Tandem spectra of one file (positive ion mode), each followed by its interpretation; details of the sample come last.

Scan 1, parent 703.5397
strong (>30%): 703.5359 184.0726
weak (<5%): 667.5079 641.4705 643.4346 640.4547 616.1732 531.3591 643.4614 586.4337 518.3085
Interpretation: Likely the lipid SM 33:2;O3 (C38H75N2O7P, [M+H]+). tR 3.1 min.
Peaks:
184.0726 C5H15NO4P+
703.5359 precursor

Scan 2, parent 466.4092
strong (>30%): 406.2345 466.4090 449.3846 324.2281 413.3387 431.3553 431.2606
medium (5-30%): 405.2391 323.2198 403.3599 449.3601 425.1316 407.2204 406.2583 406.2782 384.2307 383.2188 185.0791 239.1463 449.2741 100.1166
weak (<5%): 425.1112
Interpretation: Composition C25H56NO6+; not identified further. This scan alone may not settle the call. tR 3.1 min.

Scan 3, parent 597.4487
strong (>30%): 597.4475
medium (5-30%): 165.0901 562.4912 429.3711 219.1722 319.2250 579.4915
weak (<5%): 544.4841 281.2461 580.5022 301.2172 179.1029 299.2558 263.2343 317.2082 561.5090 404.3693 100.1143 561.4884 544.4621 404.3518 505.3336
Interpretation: Ion formula probably C36H62NaO5+. Another ion of the same compound would help confirm this. tR 3.2 min.
Peaks:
165.0901 C10H13O2+
219.1722 C13H24NaO+
263.2343 C16H32NaO+
301.2172 C20H29O2+
317.2082 C18H30NaO3+
597.4475 precursor

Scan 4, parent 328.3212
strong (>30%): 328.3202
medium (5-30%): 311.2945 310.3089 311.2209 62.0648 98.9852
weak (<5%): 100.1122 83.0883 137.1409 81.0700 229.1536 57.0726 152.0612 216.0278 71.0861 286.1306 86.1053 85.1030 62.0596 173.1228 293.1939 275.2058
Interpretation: Tentatively NAE 18:0, CCCCCCCCCCCCCCCCCC(=O)NCCO or a related isomer (C20H41NO2, [M+H]+). tR 3.2 min.

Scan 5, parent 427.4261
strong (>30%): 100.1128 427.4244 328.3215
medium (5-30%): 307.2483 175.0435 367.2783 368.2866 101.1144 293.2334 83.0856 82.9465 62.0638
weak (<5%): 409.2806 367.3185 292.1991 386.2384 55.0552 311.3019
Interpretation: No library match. Tentative formulas, best first: C26H55N2O2+ (score 0.15, explains 39%). Low-mass fragments fit 100.1128 C6H14N+, 83.0856 C6H11+. tR 3.2 min.

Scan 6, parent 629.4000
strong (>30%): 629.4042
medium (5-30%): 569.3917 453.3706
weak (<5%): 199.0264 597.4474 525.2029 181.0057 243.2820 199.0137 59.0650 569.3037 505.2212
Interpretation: Composition C35H58NaO8+; not identified further. Another ion of the same compound would help confirm this. tR 3.2 min.

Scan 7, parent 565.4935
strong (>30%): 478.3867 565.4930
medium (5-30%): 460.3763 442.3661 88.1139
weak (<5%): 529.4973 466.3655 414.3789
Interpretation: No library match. Tentative formulas, best first: C34H65N2O4+ (score 0.51, explains 48%). tR 3.3 min.

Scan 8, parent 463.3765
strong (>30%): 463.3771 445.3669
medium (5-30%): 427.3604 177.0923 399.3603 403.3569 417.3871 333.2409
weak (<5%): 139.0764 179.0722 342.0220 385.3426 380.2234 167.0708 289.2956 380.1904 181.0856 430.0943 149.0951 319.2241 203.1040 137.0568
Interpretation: Likely formula C29H50O4 ([M+H]+, ion C29H51O4+). tR 3.4 min.
Candidates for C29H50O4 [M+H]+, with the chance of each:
CC1=C(C)C(=O)C2(CCC(C)(O)CCCC(C)CCCC(C)CCCC(C)C)OC2(C)C1=O (12%)
Alpha-Tocospiro A, CC(=O)C1(O)C(C)=C(C)C(=O)C12CCC(C)(CCCC(C)CCCC(C)CCCC(C)C)O2 (11%)
CC1=C(CCC(C)(O)CCCC(C)CCCC(C)CCCC(C)C)C(=O)C2(C)OC2(C)C1=O (11%)
CC(=O)C12OC(C)(CCCC(C)CCCC(C)CCCC(C)C)CCC1(O)C(=O)C(C)=C2C (5%)
CC1=C2CCC(C)(CCCC(C)CCCC(C)CCCC(C)C)OC23OC3(C)C(C)(O)C1=O (3%)
none of these (58%)
Peaks:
139.0764 C8H11O2+
167.0708 C9H11O3+
177.0923 C11H13O2+
333.2409 C21H33O3+
399.3603 C28H47O+ (CH2O2 + H2O lost)
403.3569 C27H47O2+ (C2H4O2 lost)
445.3669 C29H49O3+ (H2O lost)
463.3771 precursor

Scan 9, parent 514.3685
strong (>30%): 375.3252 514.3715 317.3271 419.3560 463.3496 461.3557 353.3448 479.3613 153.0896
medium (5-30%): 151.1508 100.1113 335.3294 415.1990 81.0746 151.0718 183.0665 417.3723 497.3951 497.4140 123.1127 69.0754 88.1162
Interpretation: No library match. No formula scored well. Low-mass fragments fit 100.1113 C6H14N+. tR 3.4 min.

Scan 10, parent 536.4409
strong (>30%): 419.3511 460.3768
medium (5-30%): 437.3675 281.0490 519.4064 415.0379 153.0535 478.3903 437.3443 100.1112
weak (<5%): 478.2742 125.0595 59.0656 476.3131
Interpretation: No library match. Tentative formulas, best first: C31H58N3O4+ (score 0.09, explains 77%). Low-mass fragments fit 100.1112 C6H14N+. tR 3.4 min.

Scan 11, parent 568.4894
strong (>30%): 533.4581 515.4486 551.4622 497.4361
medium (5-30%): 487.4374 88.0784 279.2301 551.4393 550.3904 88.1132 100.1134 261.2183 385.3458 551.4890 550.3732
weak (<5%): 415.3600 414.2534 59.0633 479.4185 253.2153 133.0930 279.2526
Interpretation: Ion formula probably C34H66NO5+. tR 3.4 min.
Peaks:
279.2301 C18H31O2+
487.4374 C29H59O5+ (C5H7N lost)
497.4361 C34H57O2+ (H9NO3 lost)
515.4486 C34H59O3+ (2 H2O + NH3 lost)
533.4581 C34H61O4+ (H2O + NH3 lost)

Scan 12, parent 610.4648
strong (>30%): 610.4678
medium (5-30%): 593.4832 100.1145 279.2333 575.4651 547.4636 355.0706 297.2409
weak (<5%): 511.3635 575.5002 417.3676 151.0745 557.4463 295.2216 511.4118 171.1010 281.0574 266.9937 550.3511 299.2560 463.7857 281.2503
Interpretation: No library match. No formula scored well. tR 3.4 min.

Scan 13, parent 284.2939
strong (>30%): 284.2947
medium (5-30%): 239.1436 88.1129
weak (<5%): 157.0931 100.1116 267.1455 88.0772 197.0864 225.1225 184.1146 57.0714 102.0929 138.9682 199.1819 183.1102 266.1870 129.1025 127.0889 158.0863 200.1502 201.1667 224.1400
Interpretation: Ion formula probably C18H38NO+. tR 3.4 min.

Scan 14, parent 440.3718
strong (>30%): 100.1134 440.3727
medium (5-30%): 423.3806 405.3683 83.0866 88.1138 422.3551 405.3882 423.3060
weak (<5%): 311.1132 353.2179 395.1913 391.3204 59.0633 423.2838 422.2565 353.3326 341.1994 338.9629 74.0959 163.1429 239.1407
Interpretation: Ion formula probably C26H50NO4+. This scan alone may not settle the call. tR 3.4 min.

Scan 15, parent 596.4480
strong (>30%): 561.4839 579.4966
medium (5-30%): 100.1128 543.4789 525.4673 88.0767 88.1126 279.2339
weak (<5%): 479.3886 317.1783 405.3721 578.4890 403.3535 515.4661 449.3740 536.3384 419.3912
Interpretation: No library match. No formula scored well. Low-mass fragments fit 100.1128 C6H14N+, 88.1126 C5H14N+, 88.0767 C4H10NO+. tR 3.4 min.

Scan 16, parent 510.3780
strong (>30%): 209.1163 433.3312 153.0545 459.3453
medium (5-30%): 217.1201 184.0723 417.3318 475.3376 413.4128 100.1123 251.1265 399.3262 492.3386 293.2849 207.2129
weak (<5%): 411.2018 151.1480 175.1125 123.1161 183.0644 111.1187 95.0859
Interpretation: Ion formula probably C29H52NO6+. tR 3.5 min.
Peaks:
123.1161 C9H15+
151.1480 C11H19+
153.0545 C8H9O3+
175.1125 C12H15O+
184.0723 C9H12O4+•
209.1163 C12H17O3+
251.1265 C14H19O4+
293.2849 C20H37O+
399.3262 C27H43O2+
433.3312 C27H45O4+ (C2H7NO2 lost)

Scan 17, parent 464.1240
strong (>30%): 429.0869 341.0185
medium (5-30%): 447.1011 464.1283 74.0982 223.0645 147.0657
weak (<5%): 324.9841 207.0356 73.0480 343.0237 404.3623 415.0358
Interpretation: Likely siloxane background ion. tR 3.6 min.

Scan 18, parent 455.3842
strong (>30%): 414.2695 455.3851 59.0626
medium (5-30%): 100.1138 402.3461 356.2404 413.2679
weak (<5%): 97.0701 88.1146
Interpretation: Ion formula probably C26H51N2O4+. Another ion of the same compound would help confirm this. tR 3.6 min.

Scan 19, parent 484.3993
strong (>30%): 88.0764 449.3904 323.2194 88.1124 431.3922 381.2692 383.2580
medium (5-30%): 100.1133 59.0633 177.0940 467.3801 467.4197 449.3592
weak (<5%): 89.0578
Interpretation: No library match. No formula scored well. Low-mass fragments fit 88.1124 C5H14N+, 88.0764 C4H10NO+. tR 3.6 min.

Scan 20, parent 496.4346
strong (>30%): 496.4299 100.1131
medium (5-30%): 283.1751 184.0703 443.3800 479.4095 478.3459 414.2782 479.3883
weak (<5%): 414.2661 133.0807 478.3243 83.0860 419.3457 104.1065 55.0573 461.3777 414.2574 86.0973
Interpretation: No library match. Tentative formulas, best first: C30H58NO4+ (score 0.43, explains 35%). Precursor loses NH3 to 479.4095. Low-mass fragments fit 100.1131 C6H14N+. tR 3.6 min.

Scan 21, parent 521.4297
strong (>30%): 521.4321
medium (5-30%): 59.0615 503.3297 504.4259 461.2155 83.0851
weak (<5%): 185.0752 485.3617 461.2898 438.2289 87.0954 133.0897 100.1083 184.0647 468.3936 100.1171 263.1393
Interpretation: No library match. No formula scored well. Low-mass fragments fit 83.0851 C6H11+, 59.0615 C2H7N2+. tR 3.6 min.

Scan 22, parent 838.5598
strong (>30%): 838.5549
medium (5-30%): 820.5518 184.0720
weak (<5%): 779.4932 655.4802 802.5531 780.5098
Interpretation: Likely formula C46H80NO10P ([M+H]+, ion C46H81NO10P+). Likely class: Glycerophospholipids. tR 3.6 min.
Peaks:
184.0720 C5H15NO4P+
820.5518 C46H79NO9P+ (H2O lost)
838.5549 precursor

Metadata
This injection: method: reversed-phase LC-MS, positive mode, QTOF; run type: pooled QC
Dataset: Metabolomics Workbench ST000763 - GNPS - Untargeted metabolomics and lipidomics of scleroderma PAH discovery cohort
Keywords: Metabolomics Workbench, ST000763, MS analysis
